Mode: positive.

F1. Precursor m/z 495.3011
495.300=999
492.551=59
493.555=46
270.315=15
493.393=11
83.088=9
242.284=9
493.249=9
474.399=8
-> The ion is C29H45NaO3P+. Another ion of the same compound would help confirm this. Retention 589 s.

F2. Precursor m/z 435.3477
419.352=999
263.237=781 (C18H31O+)
139.112=776 (C9H15O+)
401.342=700
121.101=662 (C9H13+)
95.086=641 (C7H11+)
109.102=524 (C8H13+)
245.227=513 (C18H29+)
81.071=402
135.117=392 (C10H15+)
261.222=367 (C18H29O+)
133.102=356 (C10H13+)
175.148=305 (C13H19+)
93.071=300 (C7H9+)
137.133=296 (C10H17+)
149.132=285 (C11H17+)
123.118=251 (C9H15+)
163.148=247 (C12H19+)
119.085=236 (C9H11+)
147.117=228 (C11H15+)
161.132=226 (C12H17+)
97.101=192 (C7H13+)
105.072=190
97.066=183 (C6H9O+)
420.354=166
131.085=156
149.097=153 (C10H13O+)
173.134=153
151.148=141 (C11H19+)
264.240=135
189.164=129 (C14H21+)
107.086=124 (C8H11+)
145.101=120 (C11H13+)
187.149=118 (C14H19+)
243.215=115
137.097=111 (C9H13O+)
-> Tentative composition C27H47O4+. Estimated probability 0.63. Retention 583 s.

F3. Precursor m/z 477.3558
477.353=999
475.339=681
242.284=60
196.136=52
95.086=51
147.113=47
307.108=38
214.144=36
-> By mass alone: 147.113 C6H15N2O2+, 95.086 C7H11+. No formula scored well. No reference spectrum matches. Retention 580 s.

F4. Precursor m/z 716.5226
306.279=999 (C20H36NO+)
313.274=475 (C19H37O3+)
307.283=249
575.503=240 (C37H67O4+)
282.279=139 (C18H36NO+)
576.507=101
314.277=100
308.289=34
577.513=34
337.272=32
239.237=27
283.282=21
263.236=17
315.280=11
-> [M+H]+ of C39H74NO8P; a weak lead is LNAPE 16:0/N-18:2, CCCCCC=CCC=CCCCCCCCC(=O)NCCOP(=O)(O)OCC(O)COC(=O)CCCCCCCCCCCCCCC or something close to it. Class: Glycerophospholipids. Estimated probability 0.67. Retention 585 s.
Structure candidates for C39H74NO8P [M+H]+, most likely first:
  LNAPE 16:0/N-18:2, CCCCCC=CCC=CCCCCCCCC(=O)NCCOP(=O)(O)OCC(O)COC(=O)CCCCCCCCCCCCCCC: 67%
  CCCCCC=CCC=CCCCCCCCC(=O)NCCOP(=O)(O)OCC(COCCCCCCCCCCCCCC)OC(C)=O: 8%
  CCCCCC=CCC=CCCCCCCCC(=O)NCCOP(=O)(O)OCC(COCCCCCCCCCCC(C)C)OC(=O)CC: 4%
  not listed: 21%

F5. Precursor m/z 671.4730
669.470=999
227.128=863 (C12H19O4+)
397.223=552 (C21H33O7+)
483.369=434 (C28H51O6+)
189.113=380 (C9H17O4+)
415.233=361 (C21H35O8+)
171.102=260 (C9H15O3+)
125.096=249 (C8H13O+)
653.464=209 (C37H65O9+ (loss of H2O))
671.480=186 (C37H67O10+ precursor)
484.374=167
398.227=151
654.469=124
228.132=121
245.138=102
416.236=90
668.462=82
239.237=66 (C16H31O+)
317.210=66
97.101=64 (C7H13+)
575.502=61
153.092=60 (C9H13O2+)
485.378=55
190.116=49
313.271=38
465.362=34
373.234=31
109.102=30
172.104=29
399.226=29
277.217=29
379.220=27
126.099=27
655.472=27
143.108=26
573.492=24
-> The ion is C37H67O10+. Class: Glycerolipids. Estimated probability 0.99. Retention 574 s.

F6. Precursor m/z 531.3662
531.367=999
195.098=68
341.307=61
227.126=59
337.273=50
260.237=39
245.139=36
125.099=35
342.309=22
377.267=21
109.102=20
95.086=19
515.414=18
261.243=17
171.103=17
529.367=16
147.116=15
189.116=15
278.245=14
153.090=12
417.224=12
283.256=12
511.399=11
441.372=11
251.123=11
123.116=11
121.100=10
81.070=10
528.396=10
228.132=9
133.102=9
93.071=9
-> Tentative composition C30H52NaO6+. Retention 575 s.

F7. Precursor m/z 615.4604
615.459=999 (C36H64NaO6+ precursor)
319.224=173 (C18H32NaO3+)
337.236=40 (C18H34NaO4+)
320.228=37
613.443=36
335.220=32 (C18H32NaO4+)
317.208=23
336.223=10
612.437=9
318.214=9
338.236=7
321.232=7
595.439=6
597.449=6
-> Tentative composition C36H64NaO6+. Estimated probability 0.88. Retention 572 s.

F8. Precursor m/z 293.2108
151.112=999 (C10H15O+)
95.049=230 (C6H7O+)
293.212=116 (C18H29O3+ precursor)
177.130=79
275.198=64
149.096=63 (C10H13O+)
152.107=62
81.033=62 (C5H5O+)
95.086=61 (C7H11+)
93.069=58
79.054=53 (C6H7+)
163.115=53
107.087=51 (C8H11+)
107.049=49 (C7H7O+)
187.110=48
81.073=47
-> Tentative composition C18H29O3+. May be an in-source fragment. Estimated probability 0.65. Retention 580 s.

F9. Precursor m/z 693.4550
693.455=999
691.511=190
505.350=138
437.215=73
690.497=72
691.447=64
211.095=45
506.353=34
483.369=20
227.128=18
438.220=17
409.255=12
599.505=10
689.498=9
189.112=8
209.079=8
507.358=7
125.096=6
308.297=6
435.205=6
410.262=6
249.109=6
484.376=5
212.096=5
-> The ion is C37H66NaO10+. A better scan would help confirm this. Retention 574 s.

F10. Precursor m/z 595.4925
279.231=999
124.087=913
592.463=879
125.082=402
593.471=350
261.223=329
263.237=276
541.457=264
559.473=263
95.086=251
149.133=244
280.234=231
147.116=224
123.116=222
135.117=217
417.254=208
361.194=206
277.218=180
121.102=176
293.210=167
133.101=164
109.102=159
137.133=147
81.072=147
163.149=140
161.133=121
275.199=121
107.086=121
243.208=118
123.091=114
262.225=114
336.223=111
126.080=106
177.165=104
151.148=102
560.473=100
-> Tentative composition C36H67O6+. The call may need more than this one scan. Retention 587 s.

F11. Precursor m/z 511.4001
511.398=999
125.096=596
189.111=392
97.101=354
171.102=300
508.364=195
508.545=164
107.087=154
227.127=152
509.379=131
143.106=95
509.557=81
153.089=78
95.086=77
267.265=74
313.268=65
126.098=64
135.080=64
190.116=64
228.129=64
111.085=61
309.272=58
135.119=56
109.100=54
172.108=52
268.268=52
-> Tentative composition C30H55O6+. Retention 579 s.

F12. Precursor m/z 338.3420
338.342=999 (C22H44NO+ precursor)
135.117=773 (C10H15+)
97.101=614 (C7H13+)
83.087=504
121.102=484 (C9H13+)
111.082=463
149.133=440 (C11H17+)
321.316=427 (C22H41O+ (loss of NH3))
95.086=424 (C7H11+)
114.092=419 (C6H12NO+)
107.086=364 (C8H11+)
100.076=361 (C5H10NO+)
303.305=356 (C22H39+ (loss of H2O + NH3))
125.096=344 (C8H13O+)
111.117=331 (C8H15+)
163.148=326
139.112=321 (C9H15O+)
109.101=307 (C8H13+)
97.066=282 (C6H9O+)
153.128=277 (C10H17O+)
128.108=271 (C7H14NO+)
93.071=248
156.138=224 (C9H18NO+)
212.204=223
123.118=211 (C9H15+)
142.123=201 (C8H16NO+)
184.171=177
177.163=166
191.180=149
226.218=144 (C14H28NO+)
136.120=136
81.071=135 (C6H9+)
69.072=125
198.186=119 (C12H24NO+)
86.062=118
167.141=117
-> Likely formula C22H43NO ([M+H]+, ion C22H44NO+). Class: Fatty Acyls. Estimated probability 0.96. Retention 584 s.

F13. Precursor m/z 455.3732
141.091=999 (C8H13O2+)
123.080=372 (C8H11O+)
97.066=213 (C6H9O+)
95.085=182 (C7H11+)
173.118=175 (C9H17O3+)
81.072=138
452.523=125
142.095=102
453.523=82
109.102=47 (C8H13+)
155.109=46
98.067=38
337.272=35
265.249=30
435.341=29
149.135=28
123.117=27
453.325=24
135.119=23
137.136=23
263.236=20
124.082=20
97.102=18
119.085=18
-> Tentative composition C27H51O5+. Another ion of the same compound would help confirm this. Estimated probability 0.90. Retention 580 s.

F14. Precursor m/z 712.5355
260.237=999 (C18H30N+)
575.504=261 (C37H67O4+)
261.241=203
514.462=194 (C34H60NO2+)
532.474=174 (C34H62NO3+)
278.249=140 (C18H32NO+)
248.237=90 (C17H30N+)
694.523=80
515.465=79
533.476=72
576.506=70
516.478=67 (C34H62NO2+)
243.210=67
272.258=56 (C16H34NO2+)
502.460=55
231.213=44
695.527=42
279.253=35
161.133=30
149.131=24
517.475=23
135.119=21
503.468=20
119.085=19
306.277=19
262.246=18
95.085=18
249.239=18
121.102=17
313.272=17
239.236=17
401.306=17
709.498=16
123.118=16
137.133=16
175.147=16
-> Tentatively the lipid HexCer 34:3;O3 (C40H73NO9, [M+H]+). Estimated probability 0.67. Retention 576 s.

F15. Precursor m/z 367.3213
147.117=999 (C11H15+)
95.086=467 (C7H11+)
99.081=332 (C6H11O+)
165.127=296 (C11H17O+)
279.233=294 (C18H31O2+ (loss of C5H12O))
261.221=268
81.071=264
121.101=244 (C9H13+)
153.129=240
243.211=230
135.117=227 (C10H15+)
123.117=210 (C9H15+)
148.121=202
105.071=201 (C8H9+)
181.160=198 (C12H21O+)
109.100=194
163.149=186 (C12H19+)
173.131=166
93.071=158 (C7H9+)
83.085=156 (C6H11+)
352.363=152
151.114=148
233.226=145 (C17H29+)
131.087=138 (C10H11+)
163.112=135 (C11H15O+)
119.087=133
137.135=131
107.086=123 (C8H11+)
161.136=105
79.055=91 (C6H7+)
177.166=86
145.102=82 (C11H13+)
149.132=82 (C11H17+)
245.227=80
127.109=79
167.144=78 (C11H19O+)
-> Tentative composition C23H43O3+. Estimated probability 0.52. Retention 581 s.

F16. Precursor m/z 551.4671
277.218=999 (C18H29O2+)
295.227=624 (C18H31O3+)
548.402=358
549.379=351
109.102=291 (C8H13+)
249.221=277
239.237=276 (C16H31O+)
151.111=232 (C10H15O+)
278.218=232
177.127=230 (C12H17O+)
137.099=228
121.100=227
125.094=227
149.133=218 (C11H17+)
161.134=198 (C12H17+)
147.118=196
133.101=194 (C10H13+)
189.114=191 (C9H17O4+)
97.102=187 (C7H13+)
135.116=171 (C10H15+)
95.087=165
107.086=162 (C8H11+)
81.072=156
119.085=150 (C9H11+)
155.106=149
296.233=144
231.211=142 (C17H27+)
123.117=126 (C9H15+)
99.081=122 (C6H11O+)
259.204=117
173.117=115 (C9H17O3+)
135.081=113 (C9H11O+)
337.274=106 (C21H37O3+)
179.142=106
165.128=104 (C11H17O+)
398.362=98
-> Tentative composition C34H63O5+. The call may need more than this one scan. Estimated probability 0.56. Retention 584 s.

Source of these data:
Source given for the study: food metagenome
Instrument: maXis
Preparation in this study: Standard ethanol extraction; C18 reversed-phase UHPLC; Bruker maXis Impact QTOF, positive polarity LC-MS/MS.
Extract: ethanol
Method: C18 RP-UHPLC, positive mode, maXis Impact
Material: poppy seed
Title: GFOP - Food - Plate11 grain nut
Keywords: Global FoodOmics, GFOP, food, grain, nut, metabolome
